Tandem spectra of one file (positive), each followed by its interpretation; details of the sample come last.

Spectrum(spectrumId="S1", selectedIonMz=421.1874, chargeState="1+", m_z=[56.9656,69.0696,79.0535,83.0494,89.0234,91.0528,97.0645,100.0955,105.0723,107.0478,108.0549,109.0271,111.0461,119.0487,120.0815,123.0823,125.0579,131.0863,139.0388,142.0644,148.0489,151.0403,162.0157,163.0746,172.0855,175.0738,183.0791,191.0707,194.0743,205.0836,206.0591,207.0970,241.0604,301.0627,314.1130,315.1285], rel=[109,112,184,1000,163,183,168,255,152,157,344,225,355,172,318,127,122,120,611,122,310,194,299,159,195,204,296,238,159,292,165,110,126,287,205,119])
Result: Low-mass fragments fit 142.0644 C10H8N+, 131.0863 C10H11+, 120.0815 C8H10N+, 108.0549 C5H6N3+, 89.0234 C3H5O3+, 83.0494 C5H7O+, 79.0535 C6H7+, 69.0696 C5H9+. It comes off at 4.5 min.

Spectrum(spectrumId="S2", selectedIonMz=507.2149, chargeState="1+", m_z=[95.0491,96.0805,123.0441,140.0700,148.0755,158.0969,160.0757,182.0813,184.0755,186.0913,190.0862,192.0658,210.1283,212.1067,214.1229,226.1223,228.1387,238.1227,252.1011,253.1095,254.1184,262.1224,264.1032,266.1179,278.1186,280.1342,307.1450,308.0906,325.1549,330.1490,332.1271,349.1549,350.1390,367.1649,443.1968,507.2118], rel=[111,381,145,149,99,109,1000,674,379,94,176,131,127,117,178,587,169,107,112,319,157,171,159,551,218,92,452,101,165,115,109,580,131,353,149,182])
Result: Mass differences fit CH2O2 + H2O to 443.1968. Low-mass fragments fit 158.0969 C11H12N+, 123.0441 C7H7O2+, 96.0805 C6H10N+. Tentative formulas, best first: C28H31N2O7+ (96% of fragment height). It comes off at 4.3 min.

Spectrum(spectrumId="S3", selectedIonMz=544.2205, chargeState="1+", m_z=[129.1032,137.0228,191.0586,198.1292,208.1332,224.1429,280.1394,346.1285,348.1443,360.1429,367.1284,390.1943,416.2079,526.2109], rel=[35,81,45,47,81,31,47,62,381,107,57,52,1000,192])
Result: Tentative formulas, best first: C25H38NO10S+ (90% of fragment height). It comes off at 4.1 min.

Spectrum(spectrumId="S4", selectedIonMz=335.1505, chargeState="1+", m_z=[43.0170,45.0328,53.0376,57.0328,67.0531,69.0322,75.0436,77.0381,79.0538,81.0328,81.0698,83.0486,85.0283,91.0534,94.0413,105.0690,109.0640,115.0530,119.0858,121.0638,123.0804,125.0580,129.0703,131.0867,139.0403,151.0730,152.0618,154.0641,155.0863,163.0761,168.0572,169.0660,171.0813,181.0651,188.0851,191.0733], rel=[133,180,229,962,261,239,322,459,663,195,167,1000,195,780,169,154,153,158,133,325,166,168,340,181,229,161,218,171,190,145,137,138,189,152,141,147], assignment=["C2H3O+","C2H5O+","C4H5+","C3H5O+","C5H7+","C4H5O+","C3H7O2+","C6H5+","C6H7+","C5H5O+","C6H9+","C5H7O+","C4H5O2+","C7H7+","C6H6O+•","C8H9+","C7H9O+","C9H7+","C9H11+","C8H9O+","C8H11O+","","C10H9+","","","","C12H8+•","","","","C12H8O+•","","","C13H9O+","",""])
Result: Ion formula probably C18H23O6+. It comes off at 4.3 min.

Spectrum(spectrumId="S5", selectedIonMz=370.2713, chargeState="1+", m_z=[70.0634,86.0958,126.0568,160.1331,169.1342,174.1475,181.1331,183.1487,197.1290,211.0944,211.1445,229.1542,257.1858,271.2009,288.1317,334.2901,354.6797,370.2706], rel=[55,20,14,58,28,49,32,63,136,20,79,20,319,440,46,20,15,1000], assignment=["","C5H12N+","","C8H18NO2+","C9H17N2O+","C9H20NO2+","C10H17N2O+","C10H19N2O+","C10H17N2O2+","","C11H19N2O2+","C11H21N2O3+","C13H25N2O3+","C14H27N2O3+ loss of C5H9NO","","","","C19H36N3O4+ precursor"])
Result: C19H36N3O4+; most likely C19H35N3O4 as [M+H]+. No structure assigned. This scan alone may not settle the call. It comes off at 4.1 min.

Spectrum(spectrumId="S6", selectedIonMz=379.1277, chargeState="1+", m_z=[69.0699,74.0589,77.0382,94.0650,111.0914,112.1122,124.9891,141.0108,142.0767,143.0715,147.1098,159.0674,195.0230,216.0474,226.1211,236.1356,267.1117,277.0953,295.1049,299.3145], rel=[113,47,46,52,52,48,40,35,112,63,78,47,58,66,41,37,52,1000,356,36], assignment=["C5H9+","C3H8NO+","C6H5+","C6H8N+","C6H11N2+","C7H14N+","","","C11H10+•","","","","","","","","C16H15N2O2+","","",""])
Result: Ion formula probably C19H20N2NaO5+. This ion alone may not settle the call. It comes off at 4.7 min.

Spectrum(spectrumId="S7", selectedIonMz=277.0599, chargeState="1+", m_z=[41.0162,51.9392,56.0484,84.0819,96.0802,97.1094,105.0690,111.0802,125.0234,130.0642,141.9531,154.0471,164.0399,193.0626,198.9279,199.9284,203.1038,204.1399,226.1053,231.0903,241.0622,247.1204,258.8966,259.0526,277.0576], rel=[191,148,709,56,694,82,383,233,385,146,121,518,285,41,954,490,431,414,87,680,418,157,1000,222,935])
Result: Ion formula C14H10N2NaO3+; adduct and structure open. This ion alone may not settle the call. Some main peaks are unassigned, so the spectrum may be mixed. It comes off at 4.4 min.

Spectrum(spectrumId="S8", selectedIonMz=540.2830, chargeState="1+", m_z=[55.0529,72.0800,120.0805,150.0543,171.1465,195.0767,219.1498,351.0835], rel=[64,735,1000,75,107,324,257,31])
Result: Low-mass fragments fit 120.0805 C8H10N+, 72.0800 C4H10N+. It comes off at 4.0 min.

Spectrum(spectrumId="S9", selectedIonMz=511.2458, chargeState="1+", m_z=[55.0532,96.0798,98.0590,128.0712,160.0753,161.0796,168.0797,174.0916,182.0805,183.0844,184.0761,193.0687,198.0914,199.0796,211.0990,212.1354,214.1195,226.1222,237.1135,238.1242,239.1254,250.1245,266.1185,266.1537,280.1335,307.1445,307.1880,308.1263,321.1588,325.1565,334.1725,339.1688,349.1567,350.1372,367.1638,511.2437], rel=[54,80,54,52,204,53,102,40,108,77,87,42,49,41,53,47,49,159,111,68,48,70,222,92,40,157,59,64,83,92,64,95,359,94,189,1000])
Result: Low-mass fragments fit 128.0712 C6H10NO2+, 96.0798 C6H10N+, 55.0532 C4H7+. It comes off at 4.3 min.

Spectrum(spectrumId="S10", selectedIonMz=279.1716, chargeState="1+", m_z=[81.0679,86.0961,120.0802,125.0231,144.0481,152.0711,166.0865,173.1322,191.0335,235.0580,244.1249,261.1239,279.1684], rel=[50,1000,490,80,105,63,71,44,30,43,46,34,198], assignment=["","C5H12N+","C8H10N+","C6H5O3+","","C8H10NO2+","C9H12NO2+","C13H17+","","","","","C15H23N2O3+ precursor"])
Result: Tentatively H-Leu-Phe-OH, CC(C)CC(N)C(=O)NC(Cc1ccccc1)C(=O)O or a related isomer (C15H22N2O3, [M+H]+). Class: Carboxylic acids and derivatives. It comes off at 4.0 min.
Chance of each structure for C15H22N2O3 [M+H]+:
- 51% H-Leu-Phe-OH, CC(C)CC(N)C(=O)NC(Cc1ccccc1)C(=O)O
- 6% H-Ile-Phe, CCC(C)C(N)C(=O)NC(Cc1ccccc1)C(=O)O
- 43% something else

Spectrum(spectrumId="S11", selectedIonMz=386.2454, chargeState="1+", m_z=[41.0382,62.0229,69.0700,71.0677,72.0799,81.0449,81.0698,86.0964,98.0221,113.1065,128.0478,129.0699,130.0656,130.0861,131.0671,132.0802,136.0382,142.0652,143.0743,144.0803,154.0641,156.0797,158.0845,159.0912,168.0797,170.0598,171.0928,181.0876,182.0603,182.0952,184.1119,198.1283,200.1436,210.1268,212.1420,290.0773], rel=[203,82,545,57,132,57,85,792,55,126,106,73,969,90,56,636,72,179,61,729,115,110,95,1000,99,317,204,99,98,109,374,118,63,134,137,69], assignment=["C3H5+","CH4NO2+","C5H9+","","C4H10N+","C4H5N2+","C6H9+","C5H12N+","","C6H13N2+","","C10H9+","C9H8N+","C6H12NO2+","","C9H10N+","C7H6NO2+","C10H8N+","","C10H10N+","C11H8N+","C11H10N+","","C10H11N2+","C12H10N+","C11H8NO+","","","C12H8NO+","C13H12N+","C13H14N+","C14H16N+","C14H18N+","C15H16N+","C15H18N+",""])
Result: C22H32N3O3+; most likely C22H31N3O3 as [M+H]+. No structure assigned. Class: Carboxylic acids and derivatives. It comes off at 4.5 min.
Chance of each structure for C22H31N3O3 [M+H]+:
- 12% C=CC(C)(C)n1cc(CC(N)C(=O)NC(C(=O)O)C(C)CC)c2ccccc21 (in silico)
- 4% C=CC(C)(C)n1cc(CC(N)C(=O)NC(CC(C)C)C(=O)O)c2ccccc21 (in silico)
- 84% something else

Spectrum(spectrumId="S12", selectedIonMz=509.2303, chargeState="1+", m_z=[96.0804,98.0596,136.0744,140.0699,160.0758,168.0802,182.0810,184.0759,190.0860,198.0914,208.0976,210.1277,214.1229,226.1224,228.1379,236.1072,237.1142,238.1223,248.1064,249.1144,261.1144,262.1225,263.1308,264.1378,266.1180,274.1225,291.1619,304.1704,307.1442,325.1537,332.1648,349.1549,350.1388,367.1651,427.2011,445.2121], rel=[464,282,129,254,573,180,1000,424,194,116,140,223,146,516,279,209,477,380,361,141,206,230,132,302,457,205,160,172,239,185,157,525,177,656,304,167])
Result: Mass differences fit CH2O2 + H2O to 445.2121. Low-mass fragments fit 96.0804 C6H10N+. It comes off at 4.2 min.

Spectrum(spectrumId="S13", selectedIonMz=559.2934, chargeState="1+", m_z=[55.0173,72.0801,105.0333,105.0693,106.0641,116.0699,131.0490,148.0752,189.1021,190.0885,206.1174,207.1123,212.0830,230.1151,235.1216,236.1058,248.1279,265.1551,277.1332,278.1185,279.1111,294.1620,295.1432,321.1223,337.1541,341.0997,380.1001,403.3160,408.1584,425.1848,438.2025,442.2094,454.2319,496.2534,544.8996,559.2914], rel=[75,72,61,747,524,297,184,141,256,110,324,122,60,55,68,104,500,748,138,431,171,70,93,334,454,62,50,50,47,89,228,63,400,79,56,1000], assignment=["C3H3O+","C4H10N+","C7H5O+","C8H9+","C7H8N+","C5H10NO2+","C9H7O+","C9H10NO+","C11H13N2O+","","C12H16NO2+","C11H15N2O2+","","","C16H15N2+","C16H14NO+","C14H18NO3+","C14H21N2O3+","C18H17N2O+","C18H16NO2+","C17H15N2O2+","","C18H19N2O2+","C19H17N2O3+","C20H21N2O3+","","","","","C27H25N2O3+","","C27H28N3O3+","C25H32N3O5+","","","C32H39N4O5+ precursor"])
Result: C32H39N4O5+; most likely C32H38N4O5 as [M+H]+. No structure assigned. It comes off at 4.4 min.
Chance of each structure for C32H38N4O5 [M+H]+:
- 20% CC(C)C(NC(=O)CC(NC(=O)CC(NC(=O)CC(N)c1ccccc1)c1ccccc1)c1ccccc1)C(=O)O (in silico)
- 80% something else

Spectrum(spectrumId="S14", selectedIonMz=418.1920, chargeState="1+", m_z=[69.0695,137.0229,163.0609,191.0563,192.0638,194.0803,322.1314,350.1255,418.1894], rel=[46,33,28,48,76,169,28,848,1000], assignment=["C5H9+","","","C8H7N4O2+","","C10H12NO3+","","C18H16N5O3+ loss of C5H8","C23H24N5O3+ precursor"])
Result: [M+H]+ of C23H23N5O3; best candidate, uncertain: C=CC(C)(C)C12CC3C(=O)NC(=Cc4c[nH]cn4)C(=O)N3C1N(C=O)c1ccccc12. Class: Indoles and derivatives. This scan alone may not settle the call. It comes off at 4.5 min.
Chance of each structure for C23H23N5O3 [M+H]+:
- 70% C=CC(C)(C)C12CC3C(=O)NC(=Cc4c[nH]cn4)C(=O)N3C1N(C=O)c1ccccc12
- 30% something else

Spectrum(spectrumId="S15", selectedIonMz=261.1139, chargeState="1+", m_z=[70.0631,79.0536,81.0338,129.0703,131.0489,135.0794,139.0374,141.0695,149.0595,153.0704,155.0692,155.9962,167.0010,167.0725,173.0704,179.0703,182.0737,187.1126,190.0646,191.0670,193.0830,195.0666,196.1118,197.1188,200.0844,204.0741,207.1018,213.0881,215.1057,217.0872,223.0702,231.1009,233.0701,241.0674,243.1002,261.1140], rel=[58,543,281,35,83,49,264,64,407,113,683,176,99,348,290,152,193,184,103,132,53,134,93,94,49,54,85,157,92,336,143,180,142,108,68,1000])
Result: Mass differences fit CH2O to 231.1009, CH2O2 to 215.1057, C2H2O3 to 187.1126. Low-mass fragments fit 141.0695 C11H9+, 129.0703 C10H9+, 81.0338 C5H5O+, 79.0536 C6H7+. It comes off at 4.5 min.

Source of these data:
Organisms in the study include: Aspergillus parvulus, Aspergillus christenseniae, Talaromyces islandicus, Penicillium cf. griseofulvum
Instrument: 6545 Q-TOF LC/MS
Title: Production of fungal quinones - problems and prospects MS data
